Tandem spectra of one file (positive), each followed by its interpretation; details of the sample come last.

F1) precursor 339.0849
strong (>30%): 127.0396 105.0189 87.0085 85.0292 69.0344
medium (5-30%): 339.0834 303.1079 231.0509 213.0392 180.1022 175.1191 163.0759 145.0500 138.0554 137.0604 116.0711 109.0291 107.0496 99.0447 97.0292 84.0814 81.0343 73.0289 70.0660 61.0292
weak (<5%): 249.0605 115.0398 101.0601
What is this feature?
Low-mass fragments fit 145.0500 C6H9O4+, 138.0554 C7H8NO2+, 137.0604 C8H9O2+, 127.0396 C6H7O3+, 116.0711 C5H10NO2+, 109.0291 C6H5O2+, 107.0496 C7H7O+, 105.0189 C3H5O4+, 99.0447 C5H7O2+, 97.0292 C5H5O2+, 87.0085 C3H3O3+, 85.0292 C4H5O2+, 84.0814 C5H10N+, 81.0343 C5H5O+, 73.0289 C3H5O2+. RT 184 s.

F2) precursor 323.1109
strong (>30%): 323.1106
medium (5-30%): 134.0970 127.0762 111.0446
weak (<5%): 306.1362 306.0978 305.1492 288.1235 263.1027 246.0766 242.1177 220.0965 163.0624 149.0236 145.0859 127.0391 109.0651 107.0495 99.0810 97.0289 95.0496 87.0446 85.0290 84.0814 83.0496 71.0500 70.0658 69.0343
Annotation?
Low-mass fragments fit 134.0970 C9H12N+, 127.0762 C7H11O2+, 111.0446 C6H7O2+, 109.0651 C7H9O+, 107.0495 C7H7O+, 99.0810 C6H11O+, 97.0289 C5H5O2+, 95.0496 C6H7O+, 87.0446 C4H7O2+, 85.0290 C4H5O2+, 84.0814 C5H10N+, 83.0496 C5H7O+, 70.0658 C4H8N+. Often a marker: 84.0814 (lysine or pipecolate immonium), 70.0658 (proline immonium); isomers are possible. RT 185 s.

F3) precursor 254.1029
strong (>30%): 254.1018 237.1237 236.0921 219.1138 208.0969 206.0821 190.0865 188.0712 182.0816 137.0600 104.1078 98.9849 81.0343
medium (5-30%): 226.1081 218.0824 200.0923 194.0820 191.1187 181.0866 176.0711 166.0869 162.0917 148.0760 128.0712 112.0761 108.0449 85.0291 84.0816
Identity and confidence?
Mass differences fit H2O to 236.0921, 2 H2O to 218.0824, CH2O2 to 208.0969, CH2O2 + H2O to 190.0865. Low-mass fragments fit 148.0760 C9H10NO+, 128.0712 C6H10NO2+, 112.0761 C6H10NO+, 108.0449 C6H6NO+, 85.0291 C4H5O2+, 84.0816 C5H10N+, 81.0343 C5H5O+. Often a marker: 84.0816 (lysine or pipecolate immonium); isomers are possible. RT 186 s.

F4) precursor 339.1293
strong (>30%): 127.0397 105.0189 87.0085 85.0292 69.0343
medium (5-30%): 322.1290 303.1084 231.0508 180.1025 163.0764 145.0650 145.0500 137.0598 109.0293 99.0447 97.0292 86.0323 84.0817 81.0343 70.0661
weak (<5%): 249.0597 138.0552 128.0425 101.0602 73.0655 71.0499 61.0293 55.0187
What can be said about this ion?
Low-mass fragments fit 145.0500 C6H9O4+, 127.0397 C6H7O3+, 109.0293 C6H5O2+, 105.0189 C3H5O4+, 99.0447 C5H7O2+, 97.0292 C5H5O2+, 87.0085 C3H3O3+, 85.0292 C4H5O2+, 84.0817 C5H10N+, 81.0343 C5H5O+. RT 186 s.

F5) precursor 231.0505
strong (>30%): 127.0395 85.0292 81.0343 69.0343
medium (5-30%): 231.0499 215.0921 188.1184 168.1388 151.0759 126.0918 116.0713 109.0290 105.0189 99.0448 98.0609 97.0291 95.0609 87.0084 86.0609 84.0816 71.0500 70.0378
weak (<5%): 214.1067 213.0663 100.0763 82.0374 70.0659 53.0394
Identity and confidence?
Low-mass fragments fit 127.0395 C6H7O3+, 109.0290 C6H5O2+, 105.0189 C3H5O4+, 99.0448 C5H7O2+, 97.0291 C5H5O2+, 95.0609 C5H7N2+, 87.0084 C3H3O3+, 85.0292 C4H5O2+, 81.0343 C5H5O+, 71.0500 C4H7O+. RT 186 s.

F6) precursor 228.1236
strong (>30%): 228.1237 [C11H18NO4+ (precursor)] 192.1021 [C11H14NO2+] 140.0710 [C7H10NO2+] 133.0324 127.0396 [C6H7O3+] 122.0606 [C7H8NO+]
medium (5-30%): 211.1098 210.1123 193.0864 [C11H13O3+] 182.0823 [C9H12NO3+] 175.0756 [C11H11O2+] 154.0865 [C8H12NO2+] 149.0965 [C10H13O+] 147.0808 [C10H11O+] 147.0659 [C6H11O4+] 136.0759 [C8H10NO+] 129.0550 [C6H9O3+] 124.0761 [C7H10NO+] 111.0447 [C6H7O2+] 109.0291 [C6H5O2+] 101.0603 [C5H9O2+] 96.0449 [C5H6NO+] 87.0271 86.0975 [C5H12N+] 85.0294 [C4H5O2+] 83.0863 [C6H11+] 81.0343 [C5H5O+] 55.0551 [C4H7+]
What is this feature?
Best ion formula, uncertain: C11H18NO4+. RT 187 s.

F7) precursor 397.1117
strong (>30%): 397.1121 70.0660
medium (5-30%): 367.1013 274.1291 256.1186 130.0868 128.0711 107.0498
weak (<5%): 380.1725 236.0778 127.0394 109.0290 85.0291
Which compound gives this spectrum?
Low-mass fragments fit 130.0868 C6H12NO2+, 128.0711 C6H10NO2+, 107.0498 C7H7O+. RT 187 s.

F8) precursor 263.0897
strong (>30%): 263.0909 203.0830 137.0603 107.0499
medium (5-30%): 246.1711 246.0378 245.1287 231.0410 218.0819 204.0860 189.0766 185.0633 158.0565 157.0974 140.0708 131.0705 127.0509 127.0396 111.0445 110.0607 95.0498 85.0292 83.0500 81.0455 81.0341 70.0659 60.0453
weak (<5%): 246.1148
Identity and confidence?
Low-mass fragments fit 137.0603 C8H9O2+, 131.0705 C6H11O3+, 127.0509 C5H7N2O2+, 127.0396 C6H7O3+, 111.0445 C6H7O2+, 110.0607 C6H8NO+, 107.0499 C7H7O+, 95.0498 C6H7O+, 85.0292 C4H5O2+, 83.0500 C5H7O+, 81.0455 C4H5N2+, 81.0341 C5H5O+, 70.0659 C4H8N+. RT 187 s.

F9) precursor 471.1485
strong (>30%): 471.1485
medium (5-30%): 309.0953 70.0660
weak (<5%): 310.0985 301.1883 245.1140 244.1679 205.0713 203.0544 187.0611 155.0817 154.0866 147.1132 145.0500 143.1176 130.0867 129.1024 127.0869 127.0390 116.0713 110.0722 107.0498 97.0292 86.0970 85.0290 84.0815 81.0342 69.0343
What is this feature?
Mass differences fit C6H10O5 to 309.0953. Low-mass fragments fit 154.0866 C8H12NO2+, 147.1132 C6H15N2O2+, 145.0500 C6H9O4+, 130.0867 C6H12NO2+, 129.1024 C6H13N2O+, 127.0869 C6H11N2O+, 116.0713 C5H10NO2+, 110.0722 C5H8N3+, 107.0498 C7H7O+, 97.0292 C5H5O2+, 86.0970 C5H12N+, 85.0290 C4H5O2+, 84.0815 C5H10N+, 81.0342 C5H5O+. Often a marker: 86.0970 (leucine or isoleucine immonium); isomers are possible. RT 188 s.

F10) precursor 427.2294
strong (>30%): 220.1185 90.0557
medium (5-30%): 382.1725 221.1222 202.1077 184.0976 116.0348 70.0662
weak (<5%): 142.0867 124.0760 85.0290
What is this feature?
Candidate ion formulas, none certain: C17H35N2O10+ 0.36. Low-mass fragments fit 116.0348 C4H6NO3+, 90.0557 C3H8NO2+. RT 189 s.

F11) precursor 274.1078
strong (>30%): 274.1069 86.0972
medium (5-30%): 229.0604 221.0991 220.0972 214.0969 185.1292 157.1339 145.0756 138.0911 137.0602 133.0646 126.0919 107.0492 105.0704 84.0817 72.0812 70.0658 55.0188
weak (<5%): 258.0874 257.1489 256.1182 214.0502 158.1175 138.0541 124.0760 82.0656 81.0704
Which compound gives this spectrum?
Low-mass fragments fit 157.1339 C8H17N2O+, 126.0919 C7H12NO+, 124.0760 C7H10NO+, 107.0492 C7H7O+, 105.0704 C8H9+, 86.0972 C5H12N+, 84.0817 C5H10N+, 82.0656 C5H8N+, 81.0704 C6H9+, 72.0812 C4H10N+, 70.0658 C4H8N+. Often a marker: 86.0972 (leucine or isoleucine immonium), 84.0817 (lysine or pipecolate immonium); isomers are possible. RT 190 s.

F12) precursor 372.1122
strong (>30%): 266.0697 [C9H16NO6S+] 107.0498 [C7H7O+]
medium (5-30%): 354.1558 267.0739 248.1139 [C10H18NO6+] 248.0590 [C9H14NO5S+] 200.0377 [C8H10NO3S+] 188.0379 [C7H10NO3S+] 146.0274 [C5H8NO2S+] 144.0660 [C6H10NO3+] 138.0552 [C7H8NO2+] 127.0394 [C6H7O3+] 116.0711 [C5H10NO2+] 109.0289 [C6H5O2+] 108.0530 100.0222 [C4H6NS+] 98.0606 [C5H8NO+] 97.0291 [C5H5O2+] 84.0815 [C5H10N+] 72.0816 [C4H10N+] 70.0660 [C4H8N+]
weak (<5%): 229.0612 158.0273 122.0274 103.0395 96.0448 86.0973 81.0340
What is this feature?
Best ion formula, uncertain: C16H22NO7S+. RT 190 s.

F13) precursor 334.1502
strong (>30%): 173.0715 137.0602 [C8H9O2+] 127.0759 [C7H11O2+]
medium (5-30%): 334.1474 [C14H24NO8+ (precursor)] 317.1131 257.0930 180.0869 [C6H14NO5+] 156.0681 155.0708 [C8H11O3+] 138.0641 109.0657 [C7H9O+] 97.0293 [C5H5O2+] 85.0293 [C4H5O2+] 84.0816
weak (<5%): 228.0882 202.0710 155.0602 145.0500 [C6H9O4+] 133.0525 127.0394 [C6H7O3+] 107.0495 91.0550 81.0706 69.0344
Which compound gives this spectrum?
Likely formula C14H20O8 ([M+NH4]+, ion C14H24NO8+). RT 190 s.

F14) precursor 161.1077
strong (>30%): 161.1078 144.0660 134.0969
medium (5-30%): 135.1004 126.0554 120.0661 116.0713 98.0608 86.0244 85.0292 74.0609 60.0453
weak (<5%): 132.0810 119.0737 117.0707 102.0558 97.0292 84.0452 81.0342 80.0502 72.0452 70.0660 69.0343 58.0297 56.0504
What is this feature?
Best ion formula, uncertain: C10H13N2+. RT 191 s.

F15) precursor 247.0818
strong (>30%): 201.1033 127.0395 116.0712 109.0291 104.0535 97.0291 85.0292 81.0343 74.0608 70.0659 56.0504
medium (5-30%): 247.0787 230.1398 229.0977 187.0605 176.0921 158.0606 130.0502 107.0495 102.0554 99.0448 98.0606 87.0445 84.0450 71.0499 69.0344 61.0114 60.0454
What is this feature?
Mass differences fit C2H4O2 to 187.0605, C6H10O5 to 85.0292, C6H8O6 to 71.0499. Low-mass fragments fit 130.0502 C5H8NO3+, 127.0395 C6H7O3+, 116.0712 C5H10NO2+, 109.0291 C6H5O2+, 107.0495 C7H7O+, 102.0554 C4H8NO2+, 99.0448 C5H7O2+, 98.0606 C5H8NO+, 97.0291 C5H5O2+, 87.0445 C4H7O2+, 85.0292 C4H5O2+, 84.0450 C4H6NO+, 81.0343 C5H5O+, 74.0608 C3H8NO+, 71.0499 C4H7O+, 70.0659 C4H8N+. Often a marker: 84.0450 (glutamate or glutamine fragment), 70.0659 (proline immonium); isomers are possible. RT 191 s.

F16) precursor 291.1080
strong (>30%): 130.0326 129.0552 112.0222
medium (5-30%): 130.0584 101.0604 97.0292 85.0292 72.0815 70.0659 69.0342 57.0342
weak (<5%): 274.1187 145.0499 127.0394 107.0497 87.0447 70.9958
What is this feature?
Best ion formula, uncertain: C12H19O8+. Much of the strong signal is not assigned to this ion. RT 192 s.

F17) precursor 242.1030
strong (>30%): 197.0929 155.0931 151.0868 136.0431 126.0555 [C6H8NO2+] 125.0715 116.0713 [C5H10NO2+] 114.0554 [C5H8NO2+] 107.0498 [C7H7O+] 86.0972 [C5H12N+] 84.0451 [C4H6NO+] 83.0611 81.0343 [C5H5O+] 80.0502 [C5H6N+] 70.0659 [C4H8N+]
medium (5-30%): 225.1597 225.1242 224.0925 [C11H14NO4+] 197.1287 196.0963 165.0549 [C9H9O3+] 153.1025 137.0600 [C8H9O2+] 132.1024 123.0445 [C7H7O2+] 112.0874 110.0606 [C6H8NO+] 93.0372
Annotation?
Best ion formula, uncertain: C11H16NO5+. RT 192 s.

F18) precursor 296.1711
strong (>30%): 240.0820 184.0196 183.1136 166.0866 [C9H12NO2+] 137.0600 [C8H9O2+] 107.0498 [C7H7O+] 99.0811 [C6H11O+] 88.0765 84.0811 72.0816 70.0658
medium (5-30%): 279.1347 279.1006 278.1014 251.1391 237.1242 206.0795 181.0964 166.0097 165.1021 152.0711 [C8H10NO2+] 140.0343 130.0867 124.0763 117.0916 [C6H13O2+] 85.0289 [C4H5O2+] 81.0342 [C5H5O+] 69.0342 [C4H5O+]
What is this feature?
Best ion formula, uncertain: C12H26NO7+. The call may need more than this one scan. RT 192 s.

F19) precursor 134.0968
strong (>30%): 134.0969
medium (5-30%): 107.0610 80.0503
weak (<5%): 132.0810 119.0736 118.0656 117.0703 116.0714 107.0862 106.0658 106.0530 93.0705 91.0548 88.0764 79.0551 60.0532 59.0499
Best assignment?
Composition C9H12N+; not identified further. RT 192 s.

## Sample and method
Organism or sample type: Cyrtopodium glutiniferum
Acquired on: Q Exactive Plus
Study design: Extracts of the orchid Cyrtopodium glutiniferum from the Brazilian Atlantic Forest were profiled by LC-MS for bioprospecting of potentially therapeutic compounds. Runs come from two sample groups, each with three samples injected in triplicate.
Preparation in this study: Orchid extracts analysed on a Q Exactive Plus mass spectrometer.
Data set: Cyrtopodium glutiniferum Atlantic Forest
